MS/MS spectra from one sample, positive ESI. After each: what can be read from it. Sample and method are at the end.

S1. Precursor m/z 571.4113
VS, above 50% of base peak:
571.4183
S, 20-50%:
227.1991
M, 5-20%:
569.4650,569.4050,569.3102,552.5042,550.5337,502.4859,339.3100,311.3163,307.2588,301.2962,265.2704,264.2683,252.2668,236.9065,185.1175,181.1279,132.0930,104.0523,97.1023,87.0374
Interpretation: Formula: undetermined. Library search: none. Eluted at 569 s.

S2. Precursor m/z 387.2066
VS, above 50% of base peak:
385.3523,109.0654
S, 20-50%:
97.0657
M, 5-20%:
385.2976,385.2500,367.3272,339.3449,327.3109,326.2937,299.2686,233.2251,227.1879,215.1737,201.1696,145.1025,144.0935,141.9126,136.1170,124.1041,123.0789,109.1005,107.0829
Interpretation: Fragments with one fitting formula: 109.1005 C8H13+, 109.0654 C7H9O+. Formula: undetermined. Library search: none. Eluted at 570 s.

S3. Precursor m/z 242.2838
VS, above 50% of base peak:
242.2845 [C16H36N+ precursor]
M, 5-20%:
153.0916,85.1011 [C6H13+]
Interpretation: Composition C16H36N+; not identified further. This scan alone may not settle the call. Estimated probability 0.98. Eluted at 570 s.

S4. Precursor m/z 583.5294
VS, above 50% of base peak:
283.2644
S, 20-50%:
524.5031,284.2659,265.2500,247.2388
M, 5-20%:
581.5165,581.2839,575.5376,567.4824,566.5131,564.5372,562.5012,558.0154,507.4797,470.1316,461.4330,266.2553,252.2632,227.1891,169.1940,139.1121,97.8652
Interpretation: Composition C36H71O5+; not identified further. Eluted at 575 s.

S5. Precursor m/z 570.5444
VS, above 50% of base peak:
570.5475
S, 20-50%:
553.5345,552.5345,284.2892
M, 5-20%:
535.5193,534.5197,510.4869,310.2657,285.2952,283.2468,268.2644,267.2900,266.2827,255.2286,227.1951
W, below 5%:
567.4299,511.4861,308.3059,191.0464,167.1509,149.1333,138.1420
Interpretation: Probably Cer 35:0;O3, C35H71NO4, as [M+H]+. Eluted at 575 s.

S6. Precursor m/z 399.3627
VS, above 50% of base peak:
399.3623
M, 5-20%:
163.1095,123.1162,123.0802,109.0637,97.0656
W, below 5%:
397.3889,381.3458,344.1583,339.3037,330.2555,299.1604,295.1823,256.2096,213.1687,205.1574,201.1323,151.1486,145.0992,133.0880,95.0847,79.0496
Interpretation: Ion C28H47O+, likely [M+H]+ of C28H46O; structure open. Eluted at 576 s.

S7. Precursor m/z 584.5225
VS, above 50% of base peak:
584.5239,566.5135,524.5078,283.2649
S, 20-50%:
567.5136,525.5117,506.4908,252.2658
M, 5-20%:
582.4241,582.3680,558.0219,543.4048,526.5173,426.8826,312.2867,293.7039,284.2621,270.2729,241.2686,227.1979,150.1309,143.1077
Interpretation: Best ion formula, uncertain: C35H70NO5+. This scan alone may not settle the call. Eluted at 578 s.

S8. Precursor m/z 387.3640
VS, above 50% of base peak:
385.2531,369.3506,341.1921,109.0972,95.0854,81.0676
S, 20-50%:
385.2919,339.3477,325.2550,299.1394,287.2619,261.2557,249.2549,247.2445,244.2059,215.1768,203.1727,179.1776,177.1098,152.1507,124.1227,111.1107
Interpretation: Best ion formula, uncertain: C27H47O+. This scan alone may not settle the call. Eluted at 578 s.

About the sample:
Species: Homo sapiens
Acquired on: maXis
Study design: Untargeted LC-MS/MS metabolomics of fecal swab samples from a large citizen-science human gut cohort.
Material: feces
Extract: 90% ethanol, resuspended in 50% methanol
Clinical group: unhealthy (not otherwise specified)
Dataset: AmericanGut3K dataset
